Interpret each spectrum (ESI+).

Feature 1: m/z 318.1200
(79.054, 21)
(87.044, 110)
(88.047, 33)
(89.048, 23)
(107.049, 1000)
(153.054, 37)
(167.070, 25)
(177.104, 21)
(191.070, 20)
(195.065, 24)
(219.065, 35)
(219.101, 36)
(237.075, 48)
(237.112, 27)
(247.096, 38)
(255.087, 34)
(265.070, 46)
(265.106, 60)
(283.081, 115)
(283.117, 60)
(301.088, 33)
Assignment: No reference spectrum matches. Formula: undetermined. Small ions: 107.049 C7H7O+, 87.044 C4H7O2+. Observed at 2.5 min.

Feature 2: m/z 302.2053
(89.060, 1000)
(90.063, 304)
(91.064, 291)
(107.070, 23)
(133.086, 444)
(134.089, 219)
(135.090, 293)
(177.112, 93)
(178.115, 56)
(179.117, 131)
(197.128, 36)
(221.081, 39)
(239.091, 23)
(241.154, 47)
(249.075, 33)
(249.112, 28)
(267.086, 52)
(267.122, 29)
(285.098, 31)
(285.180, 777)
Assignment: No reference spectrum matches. Formula: undetermined. Neutral losses: NH3 to 285.180. Small ions: 89.060 C4H9O2+. Commonly read as 89.060 (polyethylene glycol unit), though other structures fit. Observed at 2.8 min.

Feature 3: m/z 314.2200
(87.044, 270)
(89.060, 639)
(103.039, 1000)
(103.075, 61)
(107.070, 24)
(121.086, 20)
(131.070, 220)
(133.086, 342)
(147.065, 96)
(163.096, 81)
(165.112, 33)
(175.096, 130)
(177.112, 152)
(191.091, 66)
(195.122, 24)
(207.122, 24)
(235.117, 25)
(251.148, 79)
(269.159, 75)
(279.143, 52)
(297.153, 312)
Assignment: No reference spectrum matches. Formula: undetermined. Small ions: 103.075 C5H11O2+, 103.039 C4H7O3+, 89.060 C4H9O2+, 87.044 C4H7O2+. Commonly read as 89.060 (polyethylene glycol unit), though other structures fit. Observed at 2.9 min.

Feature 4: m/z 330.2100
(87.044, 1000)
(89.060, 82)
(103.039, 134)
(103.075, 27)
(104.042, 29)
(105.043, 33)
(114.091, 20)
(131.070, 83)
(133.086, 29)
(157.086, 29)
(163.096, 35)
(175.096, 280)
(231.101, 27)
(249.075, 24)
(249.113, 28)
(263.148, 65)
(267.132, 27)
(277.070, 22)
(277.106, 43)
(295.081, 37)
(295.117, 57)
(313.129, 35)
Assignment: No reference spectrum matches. Candidate ion formulas, none certain: C17H32NO3S+ (score 0.10, explains 47%). Small ions: 131.070 C6H11O3+, 103.039 C4H7O3+, 89.060 C4H9O2+, 87.044 C4H7O2+. Observed at 2.9 min.

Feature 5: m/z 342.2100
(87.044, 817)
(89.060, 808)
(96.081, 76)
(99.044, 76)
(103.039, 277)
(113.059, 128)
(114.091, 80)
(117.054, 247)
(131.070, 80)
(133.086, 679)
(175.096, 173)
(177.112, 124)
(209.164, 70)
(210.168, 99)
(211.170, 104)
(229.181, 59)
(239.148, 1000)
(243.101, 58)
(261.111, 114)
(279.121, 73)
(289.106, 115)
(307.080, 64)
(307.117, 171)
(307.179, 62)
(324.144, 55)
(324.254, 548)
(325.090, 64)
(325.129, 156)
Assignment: Ion C14H32NO8+, likely [M+NH4]+ of C14H28O8; structure open. Estimated probability 0.78. Observed at 3.7 min.
Fragment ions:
  239.148 = C10H23O6+
  177.112 = C8H17O4+
  175.096 = C8H15O4+
  131.070 = C6H11O3+
  117.054 = C5H9O3+
  113.059 = C6H9O2+
  103.039 = C4H7O3+
  99.044 = C5H7O2+
  89.060 = C4H9O2+
  87.044 = C4H7O2+
Structure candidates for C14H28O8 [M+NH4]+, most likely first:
  COC(=O)CCOCCOCCOCCOCCOCCO: 0.05
  CC(C)(OCCOCCOCCOCCOCCO)C(=O)O (in silico): 0.04
  formylmethyl hexaethylene glycol, O=CCOCCOCCOCCOCCOCCOCCO: 0.03
  none of these: 0.88

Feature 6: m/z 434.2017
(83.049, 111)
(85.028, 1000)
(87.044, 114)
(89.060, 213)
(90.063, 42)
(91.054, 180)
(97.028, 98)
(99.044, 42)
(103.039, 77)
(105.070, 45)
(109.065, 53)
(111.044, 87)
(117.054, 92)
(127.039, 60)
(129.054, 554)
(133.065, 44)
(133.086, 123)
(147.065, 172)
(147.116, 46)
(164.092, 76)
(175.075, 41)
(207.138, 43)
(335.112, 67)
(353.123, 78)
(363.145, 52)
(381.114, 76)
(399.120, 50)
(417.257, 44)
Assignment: Ion C19H32NO10+, likely [M+NH4]+ of C19H28O10; structure open. Estimated probability 1.00. Observed at 3.7 min.
Fragment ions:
  353.123 = C17H21O8+ (C2H11NO2 lost)
  335.112 = C17H19O7+ (C2H13NO3 lost)
  207.138 = C13H19O2+
  175.075 = C11H11O2+
  164.092 = C6H14NO4+
  147.116 = C11H15+
  147.065 = C6H11O4+
  133.065 = C9H9O+
  129.054 = C6H9O3+
  127.039 = C6H7O3+
  117.054 = C5H9O3+
  111.044 = C6H7O2+
  109.065 = C7H9O+
  105.070 = C8H9+
  103.039 = C4H7O3+
  99.044 = C5H7O2+
  97.028 = C5H5O2+
  91.054 = C7H7+
  89.060 = C4H9O2+
  87.044 = C4H7O2+
  85.028 = C4H5O2+
  83.049 = C5H7O+
Structure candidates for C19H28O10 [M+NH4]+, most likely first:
  hydrangeifolin I, CC1OC(OCC2OC(OCc3ccccc3)C(O)C(O)C2O)C(O)C(O)C1O: 0.06
  CC1OC(OC2C(OCc3ccccc3)OC(CO)C(O)C2O)C(O)C(O)C1O: 0.06
  none of these: 0.88

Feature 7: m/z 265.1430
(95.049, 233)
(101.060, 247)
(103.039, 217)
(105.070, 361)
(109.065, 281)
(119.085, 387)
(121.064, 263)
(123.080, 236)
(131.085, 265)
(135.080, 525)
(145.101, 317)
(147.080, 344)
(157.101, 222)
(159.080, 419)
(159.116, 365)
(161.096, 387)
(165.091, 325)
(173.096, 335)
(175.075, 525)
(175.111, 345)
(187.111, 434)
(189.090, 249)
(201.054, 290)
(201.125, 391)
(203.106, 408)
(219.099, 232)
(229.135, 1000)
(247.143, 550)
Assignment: Ion C15H21O4+, likely [M+H]+ of C15H20O4; structure open. Estimated probability 0.92. Observed at 3.7 min.
Fragment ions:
  203.106 = C13H15O2+ (C2H6O2 lost)
  189.090 = C12H13O2+ (C3H8O2 lost)
  187.111 = C13H15O+ (C2H6O3 lost)
  175.111 = C12H15O+ (C3H6O3 lost)
  175.075 = C11H11O2+ (C4H10O2 lost)
  173.096 = C12H13O+ (C3H8O3 lost)
  165.091 = C10H13O2+
  161.096 = C11H13O+
  159.080 = C11H11O+
  157.101 = C12H13+
  147.080 = C10H11O+
  135.080 = C9H11O+
  131.085 = C10H11+
  123.080 = C8H11O+
  121.064 = C8H9O+
  119.085 = C9H11+
  109.065 = C7H9O+
  105.070 = C8H9+
  103.039 = C4H7O3+
  101.060 = C5H9O2+
  95.049 = C6H7O+

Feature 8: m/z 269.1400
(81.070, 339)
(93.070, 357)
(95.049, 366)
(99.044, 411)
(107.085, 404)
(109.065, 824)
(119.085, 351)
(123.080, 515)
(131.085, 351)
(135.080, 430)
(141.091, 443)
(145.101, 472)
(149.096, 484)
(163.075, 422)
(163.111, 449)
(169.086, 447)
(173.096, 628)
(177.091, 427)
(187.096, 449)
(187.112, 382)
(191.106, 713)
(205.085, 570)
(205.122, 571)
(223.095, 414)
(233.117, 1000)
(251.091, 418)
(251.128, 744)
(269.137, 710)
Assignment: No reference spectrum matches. Formula: undetermined. Small ions: 169.086 C9H13O3+, 163.111 C11H15O+, 149.096 C10H13O+, 135.080 C9H11O+, 131.085 C10H11+, 123.080 C8H11O+, 119.085 C9H11+, 109.065 C7H9O+, 107.085 C8H11+, 99.044 C5H7O2+, 95.049 C6H7O+, 93.070 C7H9+, 81.070 C6H9+. Observed at 3.9 min.

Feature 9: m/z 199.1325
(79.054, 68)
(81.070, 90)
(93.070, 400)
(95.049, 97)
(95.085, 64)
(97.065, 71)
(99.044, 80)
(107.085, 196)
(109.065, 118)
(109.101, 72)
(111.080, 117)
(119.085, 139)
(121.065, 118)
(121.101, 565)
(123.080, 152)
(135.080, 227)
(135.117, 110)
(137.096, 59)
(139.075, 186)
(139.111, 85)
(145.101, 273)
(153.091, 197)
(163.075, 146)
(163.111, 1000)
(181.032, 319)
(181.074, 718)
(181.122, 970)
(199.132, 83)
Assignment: Ion C11H19O3+, likely [M+H]+ of C11H18O3; structure open. Estimated probability 0.85. Observed at 3.9 min.
Fragment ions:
  199.132 = precursor
  181.122 = C11H17O2+ (H2O lost)
  163.111 = C11H15O+ (2 H2O lost)
  153.091 = C9H13O2+ (C2H6O lost)
  139.111 = C9H15O+ (C2H4O2 lost)
  139.075 = C8H11O2+ (C3H8O lost)
  137.096 = C9H13O+ (C2H6O2 lost)
  135.117 = C10H15+ (CH2O2 + H2O lost)
  135.080 = C9H11O+ (C2H8O2 lost)
  123.080 = C8H11O+ (C3H8O2 lost)
  121.065 = C8H9O+ (C3H10O2 lost)
  119.085 = C9H11+ (C2H8O3 lost)
  111.080 = C7H11O+ (C4H8O2 lost)
  109.101 = C8H13+ (C3H6O3 lost)
  109.065 = C7H9O+ (C4H10O2 lost)
  107.085 = C8H11+ (C3H8O3 lost)
  99.044 = C5H7O2+
  97.065 = C6H9O+
  95.085 = C7H11+
  95.049 = C6H7O+
  93.070 = C7H9+
  81.070 = C6H9+
  79.054 = C6H7+

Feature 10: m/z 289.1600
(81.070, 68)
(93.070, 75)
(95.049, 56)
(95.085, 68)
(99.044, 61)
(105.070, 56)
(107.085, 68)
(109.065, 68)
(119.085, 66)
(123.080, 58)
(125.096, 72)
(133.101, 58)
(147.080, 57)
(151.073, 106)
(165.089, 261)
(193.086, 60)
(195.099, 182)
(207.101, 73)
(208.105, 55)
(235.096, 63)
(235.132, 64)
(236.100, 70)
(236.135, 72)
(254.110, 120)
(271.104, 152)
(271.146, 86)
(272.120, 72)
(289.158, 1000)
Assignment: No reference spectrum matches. Formula: undetermined. Small ions: 125.096 C8H13O+, 123.080 C8H11O+, 119.085 C9H11+, 109.065 C7H9O+, 107.085 C8H11+, 105.070 C8H9+, 95.085 C7H11+, 95.049 C6H7O+, 93.070 C7H9+, 81.070 C6H9+. Observed at 3.9 min.

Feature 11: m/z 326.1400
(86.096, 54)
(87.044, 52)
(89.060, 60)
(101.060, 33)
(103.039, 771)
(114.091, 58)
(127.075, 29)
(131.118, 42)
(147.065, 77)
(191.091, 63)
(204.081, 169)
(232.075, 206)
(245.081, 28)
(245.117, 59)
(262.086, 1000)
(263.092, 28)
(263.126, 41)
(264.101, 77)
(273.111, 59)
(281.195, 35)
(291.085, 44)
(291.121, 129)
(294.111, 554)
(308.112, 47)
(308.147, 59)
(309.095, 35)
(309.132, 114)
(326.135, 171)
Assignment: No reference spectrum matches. Formula: undetermined. Small ions: 147.065 C6H11O4+, 114.091 C6H12NO+, 103.039 C4H7O3+, 89.060 C4H9O2+, 87.044 C4H7O2+, 86.096 C5H12N+. Observed at 4.2 min.

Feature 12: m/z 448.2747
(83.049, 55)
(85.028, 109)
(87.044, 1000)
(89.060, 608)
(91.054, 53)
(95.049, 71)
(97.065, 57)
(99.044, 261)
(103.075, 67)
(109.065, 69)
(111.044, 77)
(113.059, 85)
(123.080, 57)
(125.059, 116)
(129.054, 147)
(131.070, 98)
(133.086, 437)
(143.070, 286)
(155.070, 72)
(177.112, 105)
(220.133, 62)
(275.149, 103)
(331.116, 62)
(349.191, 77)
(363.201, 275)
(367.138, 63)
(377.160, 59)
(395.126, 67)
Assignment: Best ion formula, uncertain: C18H42NO11+. This ion alone may not settle the call. Estimated probability 0.72. Observed at 4.3 min.
Fragment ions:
  363.201 = C17H31O8+ (CH11NO3 lost)
  220.133 = C13H18NO2+
  177.112 = C8H17O4+
  155.070 = C8H11O3+
  143.070 = C7H11O3+
  131.070 = C6H11O3+
  129.054 = C6H9O3+
  125.059 = C7H9O2+
  123.080 = C8H11O+
  113.059 = C6H9O2+
  111.044 = C6H7O2+
  109.065 = C7H9O+
  103.075 = C5H11O2+
  99.044 = C5H7O2+
  97.065 = C6H9O+
  95.049 = C6H7O+
  91.054 = C7H7+
  89.060 = C4H9O2+
  87.044 = C4H7O2+
  85.028 = C4H5O2+
  83.049 = C5H7O+

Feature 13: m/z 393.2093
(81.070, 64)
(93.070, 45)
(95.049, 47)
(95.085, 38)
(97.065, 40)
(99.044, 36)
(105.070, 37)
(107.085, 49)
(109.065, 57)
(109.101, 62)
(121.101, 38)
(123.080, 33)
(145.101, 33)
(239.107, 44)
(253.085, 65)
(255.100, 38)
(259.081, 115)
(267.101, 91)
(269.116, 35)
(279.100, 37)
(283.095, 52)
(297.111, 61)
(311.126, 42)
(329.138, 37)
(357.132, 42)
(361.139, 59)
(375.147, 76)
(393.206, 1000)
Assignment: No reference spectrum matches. Formula: undetermined. Small ions: 123.080 C8H11O+, 109.101 C8H13+, 109.065 C7H9O+, 107.085 C8H11+, 105.070 C8H9+, 99.044 C5H7O2+, 97.065 C6H9O+, 95.085 C7H11+, 95.049 C6H7O+, 93.070 C7H9+, 81.070 C6H9+. Observed at 4.3 min.

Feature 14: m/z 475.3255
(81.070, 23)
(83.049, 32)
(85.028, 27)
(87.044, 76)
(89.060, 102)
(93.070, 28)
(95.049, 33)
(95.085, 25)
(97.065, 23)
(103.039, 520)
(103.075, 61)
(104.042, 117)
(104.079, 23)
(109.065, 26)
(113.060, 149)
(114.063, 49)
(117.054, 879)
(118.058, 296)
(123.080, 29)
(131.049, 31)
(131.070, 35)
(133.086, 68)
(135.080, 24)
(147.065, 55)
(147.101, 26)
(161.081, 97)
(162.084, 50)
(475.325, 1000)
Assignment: Best ion formula, uncertain: C24H44N4NaO4+. This ion alone may not settle the call. Estimated probability 0.59. Observed at 4.6 min.
Fragment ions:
  475.325 = precursor
  147.065 = C6H11O4+
  117.054 = C5H9O3+
  113.060 = C6H9O2+
  103.075 = C5H11O2+
  103.039 = C4H7O3+
  87.044 = C4H7O2+

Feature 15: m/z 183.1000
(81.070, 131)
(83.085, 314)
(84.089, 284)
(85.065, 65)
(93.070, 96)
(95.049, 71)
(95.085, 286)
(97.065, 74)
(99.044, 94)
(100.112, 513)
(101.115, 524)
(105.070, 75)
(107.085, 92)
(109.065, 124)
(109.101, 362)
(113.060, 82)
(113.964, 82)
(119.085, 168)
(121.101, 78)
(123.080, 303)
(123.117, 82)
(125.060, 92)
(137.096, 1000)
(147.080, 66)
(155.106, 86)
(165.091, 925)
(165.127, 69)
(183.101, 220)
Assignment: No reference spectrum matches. Formula: undetermined. Small ions: 165.091 C10H13O2+, 155.106 C9H15O2+, 137.096 C9H13O+, 125.060 C7H9O2+, 123.117 C9H15+, 123.080 C8H11O+, 119.085 C9H11+, 113.060 C6H9O2+, 109.101 C8H13+, 109.065 C7H9O+, 107.085 C8H11+, 105.070 C8H9+, 99.044 C5H7O2+, 97.065 C6H9O+, 95.085 C7H11+, 95.049 C6H7O+, 93.070 C7H9+, 85.065 C5H9O+, 83.085 C6H11+, 81.070 C6H9+. Observed at 4.8 min.
